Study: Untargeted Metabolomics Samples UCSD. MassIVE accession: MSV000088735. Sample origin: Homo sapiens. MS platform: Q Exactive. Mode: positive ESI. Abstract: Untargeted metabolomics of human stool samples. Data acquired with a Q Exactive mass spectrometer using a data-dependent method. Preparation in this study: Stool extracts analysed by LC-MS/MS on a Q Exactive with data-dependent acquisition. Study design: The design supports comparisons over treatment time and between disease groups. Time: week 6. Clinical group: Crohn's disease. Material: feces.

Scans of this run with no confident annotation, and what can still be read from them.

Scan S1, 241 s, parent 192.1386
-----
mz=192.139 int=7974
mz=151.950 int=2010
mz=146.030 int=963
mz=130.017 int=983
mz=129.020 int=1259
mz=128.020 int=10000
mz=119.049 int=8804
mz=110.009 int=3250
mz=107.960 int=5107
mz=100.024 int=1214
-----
The ion is C12H18NO+. Much of the strong signal is not assigned to this ion.

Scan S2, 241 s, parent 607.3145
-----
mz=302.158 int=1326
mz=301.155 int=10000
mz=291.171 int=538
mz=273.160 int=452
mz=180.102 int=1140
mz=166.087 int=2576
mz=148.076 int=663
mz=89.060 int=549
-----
C33H43N4O7+; most likely C33H42N4O7 as [M+H]+. No structure assigned. Class: Tetrapyrroles and derivatives. Confidence 0.89.
Peaks: 148.076 C9H10NO+; 166.087 C9H12NO2+; 180.102 C10H14NO2+; 273.160 C16H21N2O2+; 291.171 C16H23N2O3+; 301.155 C17H21N2O3+

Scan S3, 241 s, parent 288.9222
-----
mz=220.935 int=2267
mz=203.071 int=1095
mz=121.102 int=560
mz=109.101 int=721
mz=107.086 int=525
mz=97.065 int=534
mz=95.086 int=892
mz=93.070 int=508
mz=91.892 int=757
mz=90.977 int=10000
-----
Reads as inorganic or metal-containing ion. Confidence 0.80.

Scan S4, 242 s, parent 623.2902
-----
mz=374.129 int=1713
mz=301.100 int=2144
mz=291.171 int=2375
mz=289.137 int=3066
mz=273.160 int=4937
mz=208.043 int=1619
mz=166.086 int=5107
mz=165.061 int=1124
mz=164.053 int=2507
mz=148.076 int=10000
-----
Tentative composition C33H43N4O6S+. Confidence 0.66.
Peaks: 148.076 C9H10NO+; 164.053 C9H10NS+; 165.061 C9H11NS+•; 166.086 C9H12NO2+; 208.043 C10H10NO2S+; 273.160 C16H21N2O2+; 289.137 C16H21N2OS+; 291.171 C16H23N2O3+; 301.100 C16H17N2O2S+; 374.129 C19H22N2O4S+•

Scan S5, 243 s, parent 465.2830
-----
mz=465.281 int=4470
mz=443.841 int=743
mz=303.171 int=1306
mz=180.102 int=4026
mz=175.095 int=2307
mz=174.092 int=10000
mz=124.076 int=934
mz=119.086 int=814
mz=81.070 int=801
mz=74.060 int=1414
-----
Tentative composition C24H42NaO7+. This ion alone may not settle the call. Much of the strong signal is not assigned to this ion.

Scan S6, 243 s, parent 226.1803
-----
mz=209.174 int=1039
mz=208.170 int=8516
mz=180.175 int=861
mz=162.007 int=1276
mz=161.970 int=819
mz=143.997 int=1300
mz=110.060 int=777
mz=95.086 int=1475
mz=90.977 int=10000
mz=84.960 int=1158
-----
The ion is C13H24NO2+. Much of the strong signal is not assigned to this ion.

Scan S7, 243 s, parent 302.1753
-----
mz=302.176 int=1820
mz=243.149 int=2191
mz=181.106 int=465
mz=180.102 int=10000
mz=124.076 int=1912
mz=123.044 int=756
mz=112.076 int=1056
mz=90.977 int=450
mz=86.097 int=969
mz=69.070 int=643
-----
C18H24NO3+; most likely C18H23NO3 as [M+H]+. No structure assigned. A better scan would help confirm this. Confidence 0.78.
Chance of each structure for C18H23NO3 [M+H]+: O=C(C=CC=CCCc1ccc(O)c(O)c1)N1CCCCC1 (in silico) (15%); none of these (85%)
Peaks: 69.070 C5H9+; 86.097 C5H12N+; 112.076 C6H10NO+; 123.044 C7H7O2+; 124.076 C7H10NO+; 180.102 C10H14NO2+; 302.176 C18H24NO3+ (precursor)

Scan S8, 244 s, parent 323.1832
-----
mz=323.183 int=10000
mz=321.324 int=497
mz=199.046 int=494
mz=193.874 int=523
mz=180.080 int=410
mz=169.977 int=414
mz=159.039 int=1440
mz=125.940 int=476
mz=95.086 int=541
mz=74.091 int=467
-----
The ion is C16H28NaO5+. This ion alone may not settle the call.

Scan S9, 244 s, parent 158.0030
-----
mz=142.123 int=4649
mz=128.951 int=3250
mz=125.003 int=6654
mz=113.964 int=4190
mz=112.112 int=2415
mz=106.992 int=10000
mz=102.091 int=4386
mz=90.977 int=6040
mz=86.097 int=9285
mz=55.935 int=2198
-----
No confident formula. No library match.

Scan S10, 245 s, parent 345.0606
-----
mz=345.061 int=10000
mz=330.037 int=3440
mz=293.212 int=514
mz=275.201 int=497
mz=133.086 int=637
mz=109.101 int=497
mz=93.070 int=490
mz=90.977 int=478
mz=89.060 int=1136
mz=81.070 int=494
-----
C17H13O8+; most likely C17H12O8 as [M+H]+. No structure assigned.

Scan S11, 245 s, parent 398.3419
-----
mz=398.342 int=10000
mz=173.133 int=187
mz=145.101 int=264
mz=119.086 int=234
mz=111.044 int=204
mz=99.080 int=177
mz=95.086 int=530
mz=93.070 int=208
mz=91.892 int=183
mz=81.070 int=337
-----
Tentative composition C27H44NO+. Class: Steroids and steroid derivatives. Confidence 0.90.
Peaks: 81.070 C6H9+; 93.070 C7H9+; 95.086 C7H11+; 99.080 C6H11O+; 119.086 C9H11+; 145.101 C11H13+; 173.133 C13H17+; 398.342 C27H44NO+ (precursor)

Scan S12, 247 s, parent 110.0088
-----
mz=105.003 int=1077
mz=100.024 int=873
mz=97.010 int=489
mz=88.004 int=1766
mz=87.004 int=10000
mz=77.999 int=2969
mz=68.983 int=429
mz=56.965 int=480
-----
Likely magnesium adduct ion: MgC3H4NO2+. Confidence 0.94.

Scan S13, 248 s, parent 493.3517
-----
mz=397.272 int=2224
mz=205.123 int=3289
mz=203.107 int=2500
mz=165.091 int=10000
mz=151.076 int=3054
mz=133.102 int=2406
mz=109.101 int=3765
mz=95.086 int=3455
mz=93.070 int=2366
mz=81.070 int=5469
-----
C29H49O6+; most likely C29H48O6 as [M+H]+. No structure assigned. Class: Prenol lipids. Confidence 0.89.
Peaks: 81.070 C6H9+; 93.070 C7H9+; 95.086 C7H11+; 109.101 C8H13+; 133.102 C10H13+; 151.076 C9H11O2+; 165.091 C10H13O2+; 203.107 C13H15O2+; 205.123 C13H17O2+

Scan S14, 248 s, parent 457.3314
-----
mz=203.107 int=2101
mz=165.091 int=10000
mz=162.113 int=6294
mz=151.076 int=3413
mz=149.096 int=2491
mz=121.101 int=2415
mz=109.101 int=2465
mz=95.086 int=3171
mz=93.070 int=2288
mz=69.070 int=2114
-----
Tentative composition C29H45O4+. Confidence 0.77.
Chance of each structure for C29H44O4 [M+H]+: CC(=CCCC(C)=CCCC1(C)CCc2c(C)c(O)c(C)c(C)c2O1)CCC=C(CO)CO (5%); CC1CCCC2(C)CCC3(C)C(=CC(=O)C4C5(C)CCC(O)C(C)(C(=O)O)C5CCC43C)C12 (4%); CC(C)=CCCC1=C2C(CC3(C)C2CC(O)C2C4(C)CCC(O)C(C)C4CCC23C)OC1=O (4%); none of these (87%)
Peaks: 69.070 C5H9+; 93.070 C7H9+; 95.086 C7H11+; 109.101 C8H13+; 121.101 C9H13+; 149.096 C10H13O+; 151.076 C9H11O2+; 165.091 C10H13O2+; 203.107 C13H15O2+

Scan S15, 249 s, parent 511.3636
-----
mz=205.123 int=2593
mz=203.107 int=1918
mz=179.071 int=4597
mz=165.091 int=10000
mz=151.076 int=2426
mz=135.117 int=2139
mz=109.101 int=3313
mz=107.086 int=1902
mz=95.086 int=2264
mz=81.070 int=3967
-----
C29H51O7+; most likely C29H50O7 as [M+H]+. No structure assigned. Confidence 0.76.
Chance of each structure for C29H50O7 [M+H]+: CC1=C(C)C(=O)C(CCC(C)(O)CCCC(C)(O)CCCC(C)(O)CCC(O)C(C)(C)O)=C(C)C1=O (in silico) (12%); none of these (88%)
Peaks: 81.070 C6H9+; 95.086 C7H11+; 107.086 C8H11+; 109.101 C8H13+; 135.117 C10H15+; 151.076 C9H11O2+; 165.091 C10H13O2+; 179.071 C10H11O3+; 203.107 C13H15O2+; 205.123 C13H17O2+

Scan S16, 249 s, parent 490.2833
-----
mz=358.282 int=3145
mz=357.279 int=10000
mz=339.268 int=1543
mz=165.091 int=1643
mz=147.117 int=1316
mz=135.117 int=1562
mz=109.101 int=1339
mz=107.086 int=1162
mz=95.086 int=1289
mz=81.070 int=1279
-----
The ion is C24H44NO7S+.

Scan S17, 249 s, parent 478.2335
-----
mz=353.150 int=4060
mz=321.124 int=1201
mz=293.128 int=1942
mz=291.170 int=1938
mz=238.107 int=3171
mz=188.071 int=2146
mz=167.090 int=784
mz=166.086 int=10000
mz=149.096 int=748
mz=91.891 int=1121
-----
By mass alone: 149.096 C10H13O+. Formula candidates: C27H32N3O5+ (82% of fragment height). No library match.

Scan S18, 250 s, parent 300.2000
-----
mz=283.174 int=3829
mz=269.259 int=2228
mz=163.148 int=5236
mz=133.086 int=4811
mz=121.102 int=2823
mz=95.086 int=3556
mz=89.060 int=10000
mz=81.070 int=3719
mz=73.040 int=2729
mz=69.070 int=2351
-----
Tentative composition C16H30NO2S+. A better scan would help confirm this. Confidence 0.81.
Peaks: 69.070 C5H9+; 81.070 C6H9+; 95.086 C7H11+; 121.102 C9H13+; 163.148 C12H19+; 283.174 C16H27O2S+

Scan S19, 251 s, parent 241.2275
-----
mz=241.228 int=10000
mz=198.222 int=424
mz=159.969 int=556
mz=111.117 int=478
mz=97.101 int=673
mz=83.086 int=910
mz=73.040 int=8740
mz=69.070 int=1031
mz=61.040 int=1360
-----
C14H29N2O+; most likely C14H28N2O as [M+H]+. No structure assigned. Confidence 0.88.
Chance of each structure for C14H28N2O [M+H]+: 4-undecylimidazolidin-2-one, CCCCCCCCCCCC1CNC(=O)N1 (8%); 5,5-dipentyl-1,3-diazinan-2-one, CCCCCC1(CCCCC)CNC(=O)NC1 (7%); 4,5,6-tri(propan-2-yl)-1,3-diazepan-2-one, CC(C)C1CNC(=O)NC(C(C)C)C1C(C)C (4%); CCCCCC1(CCCCC)CCNC(=O)N1 (in silico) (3%); none of these (78%)
Peaks: 69.070 C5H9+; 73.040 C2H5N2O+; 83.086 C6H11+; 97.101 C7H13+; 111.117 C8H15+; 198.222 C13H28N+; 241.228 C14H29N2O+ (precursor)

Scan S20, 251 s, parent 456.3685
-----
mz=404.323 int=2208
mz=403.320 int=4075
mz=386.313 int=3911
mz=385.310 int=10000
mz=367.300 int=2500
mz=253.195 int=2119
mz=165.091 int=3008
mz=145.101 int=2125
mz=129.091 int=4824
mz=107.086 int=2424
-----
[M+NH4]+ of C26H46O5; a weak lead is CC(O)C(O)CCC(C)C1CCC2C3C(O)CC4CC(O)CCC4(C)C3CC(O)C12C or something close to it. Class: Steroids and steroid derivatives. Confidence 0.51.
Chance of each structure for C26H46O5 [M+NH4]+: CC(O)C(O)CCC(C)C1CCC2C3C(O)CC4CC(O)CCC4(C)C3CC(O)C12C (22%); CC(CCC(O)CCO)C1CCC2C3C(O)CC4CC(O)CCC4(C)C3CC(O)C12C (13%); none of these (65%)
Peaks: 107.086 C8H11+; 129.091 C7H13O2+; 145.101 C11H13+; 165.091 C10H13O2+; 367.300 C26H39O+; 385.310 C26H41O2+; 403.320 C26H43O3+

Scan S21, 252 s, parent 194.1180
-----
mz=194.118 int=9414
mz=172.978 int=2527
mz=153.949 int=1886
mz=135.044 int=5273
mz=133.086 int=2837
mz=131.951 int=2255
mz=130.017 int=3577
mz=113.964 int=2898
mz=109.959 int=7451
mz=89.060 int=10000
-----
Tentative composition C11H16NO2+. Much of the strong signal is not assigned to this ion.

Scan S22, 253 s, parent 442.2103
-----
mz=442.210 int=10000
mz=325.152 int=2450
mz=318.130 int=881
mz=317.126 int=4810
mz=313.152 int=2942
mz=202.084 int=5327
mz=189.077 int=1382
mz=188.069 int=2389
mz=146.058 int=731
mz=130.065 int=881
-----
C25H29N3NaO3+; most likely C25H29N3O3 as [M+Na]+. No structure assigned. Confidence 0.77.
Peaks: 130.065 C9H8N+; 146.058 C7H9NNaO+; 188.069 C9H11NNaO2+; 189.077 C9H12NNaO2+•; 202.084 C10H13NNaO2+; 313.152 C16H22N2NaO3+; 317.126 C18H18N2NaO2+; 325.152 C17H22N2NaO3+; 442.210 C25H29N3NaO3+ (precursor)

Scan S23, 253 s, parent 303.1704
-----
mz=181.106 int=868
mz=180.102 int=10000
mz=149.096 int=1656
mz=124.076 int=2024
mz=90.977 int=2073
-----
Tentative composition C17H23N2O3+. Confidence 0.53.
Peaks: 124.076 C7H10NO+; 149.096 C10H13O+; 180.102 C10H14NO2+

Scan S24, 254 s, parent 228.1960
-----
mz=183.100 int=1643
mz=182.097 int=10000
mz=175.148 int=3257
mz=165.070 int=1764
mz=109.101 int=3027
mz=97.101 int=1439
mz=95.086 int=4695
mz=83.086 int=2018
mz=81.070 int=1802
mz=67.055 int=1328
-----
The ion is C13H26NO2+. Confidence 1.00.
Peaks: 67.055 C5H7+; 81.070 C6H9+; 83.086 C6H11+; 95.086 C7H11+; 97.101 C7H13+; 109.101 C8H13+; 175.148 C13H19+

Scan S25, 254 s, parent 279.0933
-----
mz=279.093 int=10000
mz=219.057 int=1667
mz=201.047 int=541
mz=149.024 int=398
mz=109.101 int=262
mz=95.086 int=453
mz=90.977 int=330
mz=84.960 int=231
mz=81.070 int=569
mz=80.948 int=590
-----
Tentative composition C18H16OP+. A better scan would help confirm this.

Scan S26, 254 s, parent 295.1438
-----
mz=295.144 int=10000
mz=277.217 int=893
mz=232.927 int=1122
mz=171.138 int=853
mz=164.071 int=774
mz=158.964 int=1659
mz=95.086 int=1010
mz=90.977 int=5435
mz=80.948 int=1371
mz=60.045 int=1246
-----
By mass alone: 171.138 C10H19O2+, 95.086 C7H11+, 60.045 C2H6NO+. No confident formula. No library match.

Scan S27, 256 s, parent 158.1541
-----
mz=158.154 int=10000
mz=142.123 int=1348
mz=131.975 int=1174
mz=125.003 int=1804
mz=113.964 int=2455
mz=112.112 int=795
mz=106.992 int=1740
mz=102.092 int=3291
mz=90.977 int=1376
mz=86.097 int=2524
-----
The ion is C9H20NO+.

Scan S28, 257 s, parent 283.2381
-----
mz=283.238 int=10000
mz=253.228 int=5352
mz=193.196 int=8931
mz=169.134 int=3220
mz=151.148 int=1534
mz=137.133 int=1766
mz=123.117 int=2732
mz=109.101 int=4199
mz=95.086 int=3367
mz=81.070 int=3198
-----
C16H31N2O2+; most likely C16H30N2O2 as [M+H]+. No structure assigned. Confidence 0.84.
Peaks: 81.070 C6H9+; 95.086 C7H11+; 109.101 C8H13+; 123.117 C9H15+; 137.133 C10H17+; 151.148 C11H19+; 169.134 C9H17N2O+; 193.196 C14H25+; 253.228 C15H29N2O+; 283.238 C16H31N2O2+ (precursor)

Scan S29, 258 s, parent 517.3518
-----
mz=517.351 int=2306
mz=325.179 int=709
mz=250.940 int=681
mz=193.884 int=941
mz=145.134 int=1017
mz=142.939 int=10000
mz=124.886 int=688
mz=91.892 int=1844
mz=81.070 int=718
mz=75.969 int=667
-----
By mass alone: 145.134 C7H17N2O+, 81.070 C6H9+. No confident formula. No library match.

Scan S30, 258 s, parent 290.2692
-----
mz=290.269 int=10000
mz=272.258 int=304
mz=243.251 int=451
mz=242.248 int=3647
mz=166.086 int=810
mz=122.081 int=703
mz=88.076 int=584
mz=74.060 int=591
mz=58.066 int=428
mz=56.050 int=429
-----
C16H36NO3+; most likely C16H35NO3 as [M+H]+. No structure assigned. Class: Organonitrogen compounds. Confidence 0.88.
Chance of each structure for C16H35NO3 [M+H]+: N,N-bis(2-hydroxyethyl)dodecan-1-amine oxide, CCCCCCCCCCCC[N+]([O-])(CCO)CCO (49%); none of these (51%)
Peaks: 56.050 C3H6N+; 58.066 C3H8N+; 74.060 C3H8NO+; 88.076 C4H10NO+; 122.081 C4H12NO3+; 242.248 C15H32NO+; 272.258 C16H34NO2+; 290.269 C16H36NO3+ (precursor)

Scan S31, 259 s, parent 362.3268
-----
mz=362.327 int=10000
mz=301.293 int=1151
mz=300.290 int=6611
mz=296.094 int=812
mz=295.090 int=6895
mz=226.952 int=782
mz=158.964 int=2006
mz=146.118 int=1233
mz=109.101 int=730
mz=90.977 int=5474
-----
Tentative composition C20H44NO4+.

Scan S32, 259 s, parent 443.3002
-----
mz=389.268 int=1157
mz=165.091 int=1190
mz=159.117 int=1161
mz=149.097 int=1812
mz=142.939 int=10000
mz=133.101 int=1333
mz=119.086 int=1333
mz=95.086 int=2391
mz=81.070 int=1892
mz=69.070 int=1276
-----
Tentative composition C24H43O7+. This ion alone may not settle the call. Confidence 0.56.
Peaks: 69.070 C5H9+; 81.070 C6H9+; 95.086 C7H11+; 119.086 C9H11+; 133.101 C10H13+; 149.097 C10H13O+; 159.117 C12H15+; 165.091 C10H13O2+; 389.268 C24H37O4+

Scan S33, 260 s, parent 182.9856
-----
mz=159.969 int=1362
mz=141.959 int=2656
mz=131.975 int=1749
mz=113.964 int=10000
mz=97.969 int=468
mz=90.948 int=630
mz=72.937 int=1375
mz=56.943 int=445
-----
Reads as inorganic or metal-containing ion. Confidence 0.80.

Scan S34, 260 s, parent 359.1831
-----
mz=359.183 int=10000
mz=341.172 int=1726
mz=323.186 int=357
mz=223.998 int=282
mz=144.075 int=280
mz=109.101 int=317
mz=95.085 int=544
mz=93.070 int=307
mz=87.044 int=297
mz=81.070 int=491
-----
Tentative composition C19H28NaO5+. Confidence 0.79.
Peaks: 81.070 C6H9+; 87.044 C4H7O2+; 93.070 C7H9+; 95.085 C7H11+; 109.101 C8H13+; 323.186 C18H27O5+; 341.172 C19H26NaO4+; 359.183 C19H28NaO5+ (precursor)
